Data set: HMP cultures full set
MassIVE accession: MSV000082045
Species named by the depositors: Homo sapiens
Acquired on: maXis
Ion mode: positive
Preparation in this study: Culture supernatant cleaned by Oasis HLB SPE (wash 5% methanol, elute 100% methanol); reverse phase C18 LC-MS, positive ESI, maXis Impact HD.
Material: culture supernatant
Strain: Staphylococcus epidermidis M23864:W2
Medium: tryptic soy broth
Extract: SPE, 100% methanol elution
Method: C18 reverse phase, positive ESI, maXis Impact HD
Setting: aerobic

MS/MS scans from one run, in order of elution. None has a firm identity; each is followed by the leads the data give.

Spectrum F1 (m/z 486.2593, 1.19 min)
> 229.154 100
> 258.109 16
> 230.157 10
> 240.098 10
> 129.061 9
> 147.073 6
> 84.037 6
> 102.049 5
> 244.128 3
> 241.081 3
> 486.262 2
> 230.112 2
Tentative composition C21H36N5O8+.
Annotated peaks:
- 229.154 C11H21N2O3+
- 240.098 C10H14N3O4+
- 258.109 C10H16N3O5+

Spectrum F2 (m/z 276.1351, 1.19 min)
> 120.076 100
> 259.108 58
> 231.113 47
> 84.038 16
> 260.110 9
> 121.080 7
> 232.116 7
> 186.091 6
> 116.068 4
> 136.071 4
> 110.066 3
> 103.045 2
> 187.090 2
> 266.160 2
Tentative composition C14H18N3O3+.
Candidates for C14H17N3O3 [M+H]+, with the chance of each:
- Cyclo(S-Phe-S-Gln), NC(=O)CCC1NC(=O)C(Cc2ccccc2)NC1=O: 0.45
- none of these: 0.55
Annotated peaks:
- 120.076 C3H10N3O2+
- 186.091 C12H12NO+
- 231.113 C13H15N2O2+
- 259.108 C14H15N2O3+

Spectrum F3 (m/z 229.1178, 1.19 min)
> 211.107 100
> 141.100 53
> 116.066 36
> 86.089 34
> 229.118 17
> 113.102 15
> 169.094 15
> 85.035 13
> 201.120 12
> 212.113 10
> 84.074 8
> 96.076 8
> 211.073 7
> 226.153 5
Tentative composition C10H17N2O4+.

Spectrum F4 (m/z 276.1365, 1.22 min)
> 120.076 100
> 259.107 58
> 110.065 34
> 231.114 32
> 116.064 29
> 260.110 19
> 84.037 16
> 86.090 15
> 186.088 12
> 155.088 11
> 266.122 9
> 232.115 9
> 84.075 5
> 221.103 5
Tentative composition C14H18N3O3+.
Annotated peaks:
- 120.076 C3H10N3O2+
- 231.114 C13H15N2O2+
- 259.107 C14H15N2O3+

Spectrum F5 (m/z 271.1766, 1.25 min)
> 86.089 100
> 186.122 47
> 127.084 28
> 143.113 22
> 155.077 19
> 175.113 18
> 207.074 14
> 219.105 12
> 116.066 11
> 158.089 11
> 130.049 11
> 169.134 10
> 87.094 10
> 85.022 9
Low-mass fragments fit 169.134 C9H17N2O+, 130.049 C5H8NO3+.

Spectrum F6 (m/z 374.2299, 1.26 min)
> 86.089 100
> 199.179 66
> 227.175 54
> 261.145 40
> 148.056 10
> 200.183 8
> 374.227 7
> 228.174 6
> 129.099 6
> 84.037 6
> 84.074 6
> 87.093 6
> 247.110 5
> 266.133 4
C17H32N3O6+; most likely C17H31N3O6 as [M+H]+. No structure assigned.
Candidates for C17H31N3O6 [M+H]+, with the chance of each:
- Leu-Leu-Glu, CC(C)CC(N)C(=O)NC(CC(C)C)C(=O)NC(CCC(=O)O)C(=O)O: 0.11
- Ile-Leu-Glu, CCC(C)C(N)C(=O)NC(CC(C)C)C(=O)NC(CCC(=O)O)C(=O)O: 0.08
- Leu-Ile-Glu, CCC(C)C(NC(=O)C(N)CC(C)C)C(=O)NC(CCC(=O)O)C(=O)O: 0.04
- Ile-Ile-Glu, CCC(C)C(N)C(=O)NC(C(=O)NC(CCC(=O)O)C(=O)O)C(C)CC: 0.04
- none of these: 0.73
Annotated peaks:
- 199.179 C11H23N2O+
- 227.175 C12H23N2O2+
- 228.174 C16H22N+
- 261.145 C11H21N2O5+
- 266.133 C9H20N3O6+
- 374.227 precursor

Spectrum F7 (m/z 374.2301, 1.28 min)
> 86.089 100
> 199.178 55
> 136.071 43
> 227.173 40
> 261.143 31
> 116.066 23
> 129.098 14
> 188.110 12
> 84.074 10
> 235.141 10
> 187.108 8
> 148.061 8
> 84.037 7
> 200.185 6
C17H32N3O6+; most likely C17H31N3O6 as [M+H]+. No structure assigned. Some main peaks are unassigned, so the spectrum may be mixed.

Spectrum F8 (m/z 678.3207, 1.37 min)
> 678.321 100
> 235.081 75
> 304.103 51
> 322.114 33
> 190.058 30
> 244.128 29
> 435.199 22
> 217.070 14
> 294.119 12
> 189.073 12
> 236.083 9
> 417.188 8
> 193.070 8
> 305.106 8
Tentative composition C29H44N9O10+.
Annotated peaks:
- 217.070 C9H13O6+
- 678.321 precursor

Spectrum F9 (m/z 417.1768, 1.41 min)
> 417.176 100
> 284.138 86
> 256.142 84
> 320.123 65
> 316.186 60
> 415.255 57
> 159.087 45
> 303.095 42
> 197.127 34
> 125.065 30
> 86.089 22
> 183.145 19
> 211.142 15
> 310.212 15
[M+H]+ of C20H24N4O6; probably O=C(O)CC(NC(=O)C(Cc1c[nH]c2ccccc12)NC(=O)C1CCCN1)C(=O)O or a near isomer.
Candidates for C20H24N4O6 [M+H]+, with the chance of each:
- O=C(O)CC(NC(=O)C(Cc1c[nH]c2ccccc12)NC(=O)C1CCCN1)C(=O)O: 0.76
- none of these: 0.24
Annotated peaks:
- 159.087 C5H11N4O2+
- 197.127 C10H17N2O2+
- 211.142 C11H19N2O2+
- 256.142 C15H18N3O+
- 284.138 C16H18N3O2+
- 303.095 C15H15N2O5+
- 320.123 C15H18N3O5+
- 417.176 precursor

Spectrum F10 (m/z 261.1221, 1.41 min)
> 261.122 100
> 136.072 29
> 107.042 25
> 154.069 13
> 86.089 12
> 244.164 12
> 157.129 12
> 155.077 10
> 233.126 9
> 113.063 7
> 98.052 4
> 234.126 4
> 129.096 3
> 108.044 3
Tentative composition C14H17N2O3+. This scan alone may not settle the call. Some main peaks are unassigned, so the spectrum may be mixed.

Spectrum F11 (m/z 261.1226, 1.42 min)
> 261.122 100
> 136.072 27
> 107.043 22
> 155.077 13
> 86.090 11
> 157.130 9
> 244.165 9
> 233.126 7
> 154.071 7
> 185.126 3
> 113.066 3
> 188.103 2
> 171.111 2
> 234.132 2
Tentative composition C14H17N2O3+. This scan alone may not settle the call.

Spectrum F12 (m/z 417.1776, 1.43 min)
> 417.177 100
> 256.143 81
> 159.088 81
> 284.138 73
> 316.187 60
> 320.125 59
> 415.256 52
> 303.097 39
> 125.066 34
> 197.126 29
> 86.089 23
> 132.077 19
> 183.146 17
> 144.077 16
[M+H]+ of C20H24N4O6; probably O=C(O)CC(NC(=O)C(Cc1c[nH]c2ccccc12)NC(=O)C1CCCN1)C(=O)O or a near isomer.
Candidates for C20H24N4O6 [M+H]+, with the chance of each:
- O=C(O)CC(NC(=O)C(Cc1c[nH]c2ccccc12)NC(=O)C1CCCN1)C(=O)O: 0.77
- none of these: 0.23
Annotated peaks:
- 144.077 C5H10N3O2+
- 159.088 C5H11N4O2+
- 256.143 C15H18N3O+
- 284.138 C16H18N3O2+
- 303.097 C15H15N2O5+
- 316.187 C17H24N4O2+•
- 417.177 precursor

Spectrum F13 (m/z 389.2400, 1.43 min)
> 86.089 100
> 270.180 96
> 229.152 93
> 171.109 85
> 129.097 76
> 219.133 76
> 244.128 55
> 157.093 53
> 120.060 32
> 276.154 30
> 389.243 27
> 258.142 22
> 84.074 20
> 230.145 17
The ion is C17H33N4O6+. This scan alone may not settle the call.

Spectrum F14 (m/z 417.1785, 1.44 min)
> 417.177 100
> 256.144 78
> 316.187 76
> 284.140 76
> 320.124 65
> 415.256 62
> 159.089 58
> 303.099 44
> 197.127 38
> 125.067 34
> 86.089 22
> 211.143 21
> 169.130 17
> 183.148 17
[M+H]+ of C20H24N4O6; probably O=C(O)CC(NC(=O)C(Cc1c[nH]c2ccccc12)NC(=O)C1CCCN1)C(=O)O or a near isomer.
Candidates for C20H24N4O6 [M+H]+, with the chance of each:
- O=C(O)CC(NC(=O)C(Cc1c[nH]c2ccccc12)NC(=O)C1CCCN1)C(=O)O: 0.77
- none of these: 0.23
Annotated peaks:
- 183.148 C10H19N2O+
- 197.127 C10H17N2O2+
- 211.143 C11H19N2O2+
- 256.144 C15H18N3O+
- 284.140 C16H18N3O2+
- 303.099 C18H13N3O2+•
- 316.187 C17H24N4O2+•
- 320.124 C15H18N3O5+
- 417.177 precursor

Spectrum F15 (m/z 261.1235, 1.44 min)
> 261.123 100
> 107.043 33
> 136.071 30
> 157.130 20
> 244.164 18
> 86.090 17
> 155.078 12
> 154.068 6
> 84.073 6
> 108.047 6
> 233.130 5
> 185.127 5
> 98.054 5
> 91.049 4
Tentative composition C14H17N2O3+. Some main peaks are unassigned, so the spectrum may be mixed.

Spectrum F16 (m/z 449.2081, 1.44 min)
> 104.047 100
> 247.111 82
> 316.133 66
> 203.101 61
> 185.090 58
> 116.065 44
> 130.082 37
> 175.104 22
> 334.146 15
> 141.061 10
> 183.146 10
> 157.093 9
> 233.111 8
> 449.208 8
Tentatively CSCCC(NC(=O)C(NC(=O)C(N)C(C)O)C(C)O)C(=O)N1CCCC1C(=O)O or a related isomer (C18H32N4O7S, [M+H]+). Likely class: Carboxylic acids and derivatives.
Candidates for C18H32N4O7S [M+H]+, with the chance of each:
- CSCCC(NC(=O)C(NC(=O)C(N)C(C)O)C(C)O)C(=O)N1CCCC1C(=O)O: 0.57
- none of these: 0.43
Annotated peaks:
- 203.101 C8H15N2O4+
- 247.111 C10H19N2O3S+
- 449.208 precursor

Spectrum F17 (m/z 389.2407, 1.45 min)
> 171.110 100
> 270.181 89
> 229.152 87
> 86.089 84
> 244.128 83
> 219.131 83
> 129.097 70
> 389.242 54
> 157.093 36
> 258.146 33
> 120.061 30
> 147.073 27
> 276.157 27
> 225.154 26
Tentative composition C17H33N4O6+. This scan alone may not settle the call.

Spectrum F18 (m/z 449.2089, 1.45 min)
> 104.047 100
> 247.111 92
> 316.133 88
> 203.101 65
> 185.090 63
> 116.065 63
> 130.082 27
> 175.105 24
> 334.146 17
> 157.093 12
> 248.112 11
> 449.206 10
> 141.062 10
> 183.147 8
Tentatively CSCCC(NC(=O)C(NC(=O)C(N)C(C)O)C(C)O)C(=O)N1CCCC1C(=O)O or a related isomer (C18H32N4O7S, [M+H]+).
Candidates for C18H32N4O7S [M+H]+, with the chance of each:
- CSCCC(NC(=O)C(NC(=O)C(N)C(C)O)C(C)O)C(=O)N1CCCC1C(=O)O: 0.58
- none of these: 0.42
Annotated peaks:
- 203.101 C8H15N2O4+
- 247.111 C10H19N2O3S+
- 449.206 precursor

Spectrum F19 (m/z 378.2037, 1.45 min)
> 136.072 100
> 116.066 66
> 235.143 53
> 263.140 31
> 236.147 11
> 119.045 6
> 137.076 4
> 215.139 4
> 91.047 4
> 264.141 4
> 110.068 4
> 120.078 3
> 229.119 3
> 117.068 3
Tentatively Tyr-Val-Pro, CC(C)C(NC(=O)C(N)Cc1ccc(O)cc1)C(=O)N1CCCC1C(=O)O or a related isomer (C19H27N3O5, [M+H]+). Likely class: Carboxylic acids and derivatives.
Candidates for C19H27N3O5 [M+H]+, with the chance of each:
- Val-Tyr-Pro, CC(C)C(N)C(=O)NC(Cc1ccc(O)cc1)C(=O)N1CCCC1C(=O)O: 0.27
- Tyr-Val-Pro, CC(C)C(NC(=O)C(N)Cc1ccc(O)cc1)C(=O)N1CCCC1C(=O)O: 0.20
- none of these: 0.53
Annotated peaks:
- 119.045 C3H7N2O3+
- 136.072 C3H10N3O3+
- 215.139 C10H19N2O3+
- 235.143 C13H19N2O2+
- 263.140 C14H19N2O3+

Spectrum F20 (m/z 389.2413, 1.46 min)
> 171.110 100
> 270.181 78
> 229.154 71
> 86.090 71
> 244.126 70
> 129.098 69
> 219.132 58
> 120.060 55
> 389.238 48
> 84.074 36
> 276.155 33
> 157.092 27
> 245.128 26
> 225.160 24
Tentative composition C17H33N4O6+. This scan alone may not settle the call.

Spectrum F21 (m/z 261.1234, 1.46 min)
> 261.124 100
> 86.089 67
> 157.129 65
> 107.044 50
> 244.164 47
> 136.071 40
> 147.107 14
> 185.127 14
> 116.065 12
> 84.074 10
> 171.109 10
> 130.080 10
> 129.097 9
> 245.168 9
C14H17N2O3+; most likely C14H16N2O3 as [M+H]+. No structure assigned. Some main peaks are unassigned, so the spectrum may be mixed.

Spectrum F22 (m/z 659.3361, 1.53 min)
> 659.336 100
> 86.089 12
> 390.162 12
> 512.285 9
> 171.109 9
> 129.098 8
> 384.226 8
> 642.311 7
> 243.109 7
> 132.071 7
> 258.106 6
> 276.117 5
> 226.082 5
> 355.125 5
C27H47N8O11+; most likely C27H46N8O11 as [M+H]+. No structure assigned.
Annotated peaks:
- 384.226 C22H30N3O3+
- 642.311 C27H44N7O11+
- 659.336 precursor

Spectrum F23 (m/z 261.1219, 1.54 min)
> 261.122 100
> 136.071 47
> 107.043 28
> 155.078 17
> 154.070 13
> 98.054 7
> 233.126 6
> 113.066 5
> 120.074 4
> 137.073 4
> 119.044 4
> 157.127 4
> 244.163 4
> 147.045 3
Tentative composition C14H17N2O3+. This scan alone may not settle the call. Some main peaks are unassigned, so the spectrum may be mixed.

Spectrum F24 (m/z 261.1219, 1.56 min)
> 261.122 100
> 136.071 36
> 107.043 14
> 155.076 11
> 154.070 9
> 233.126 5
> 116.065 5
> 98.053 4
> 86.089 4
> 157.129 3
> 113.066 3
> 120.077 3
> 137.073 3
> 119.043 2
Tentative composition C14H17N2O3+. This scan alone may not settle the call.

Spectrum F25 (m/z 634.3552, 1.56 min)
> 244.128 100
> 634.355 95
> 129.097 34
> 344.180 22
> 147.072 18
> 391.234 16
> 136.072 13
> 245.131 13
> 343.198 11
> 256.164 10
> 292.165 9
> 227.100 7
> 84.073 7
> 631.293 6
Tentative composition C30H48N7O8+.
Candidates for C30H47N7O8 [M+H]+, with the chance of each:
- CC(C)C(NC(=O)C(CCCCN)NC(=O)C(N)Cc1ccc(O)cc1)C(=O)N1CCCC1C(=O)NC(CCC(N)=O)C(=O)O (in silico): 0.20
- none of these: 0.80
Annotated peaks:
- 136.072 C3H10N3O3+
- 244.128 C10H18N3O4+
- 256.164 C12H22N3O3+
- 292.165 C15H22N3O3+
- 343.198 C15H27N4O5+
- 634.355 precursor

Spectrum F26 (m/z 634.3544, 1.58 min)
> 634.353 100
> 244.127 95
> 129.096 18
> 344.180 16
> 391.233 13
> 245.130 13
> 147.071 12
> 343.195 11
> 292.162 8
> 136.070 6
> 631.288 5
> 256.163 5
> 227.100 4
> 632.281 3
Tentative composition C30H48N7O8+.
Candidates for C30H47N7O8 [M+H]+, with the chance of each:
- CC(C)C(NC(=O)C(CCCCN)NC(=O)C(N)Cc1ccc(O)cc1)C(=O)N1CCCC1C(=O)NC(CCC(N)=O)C(=O)O (in silico): 0.20
- none of these: 0.80
Annotated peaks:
- 343.195 C15H27N4O5+
- 634.353 precursor

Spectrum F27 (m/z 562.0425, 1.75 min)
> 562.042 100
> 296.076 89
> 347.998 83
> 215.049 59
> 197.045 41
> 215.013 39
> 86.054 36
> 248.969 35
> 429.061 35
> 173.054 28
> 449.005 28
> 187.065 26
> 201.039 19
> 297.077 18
Low-mass fragments fit 173.054 C6H9N2O4+.

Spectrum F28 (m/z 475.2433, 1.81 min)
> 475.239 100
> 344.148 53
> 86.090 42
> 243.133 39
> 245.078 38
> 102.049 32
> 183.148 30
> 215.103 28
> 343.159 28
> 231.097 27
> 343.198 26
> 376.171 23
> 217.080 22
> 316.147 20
Unassigned.

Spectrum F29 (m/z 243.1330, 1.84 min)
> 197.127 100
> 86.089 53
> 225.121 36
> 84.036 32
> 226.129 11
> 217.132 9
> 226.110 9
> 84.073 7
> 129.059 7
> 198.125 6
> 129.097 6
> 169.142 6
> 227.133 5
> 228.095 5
The ion is C11H19N2O4+. This scan alone may not settle the call.
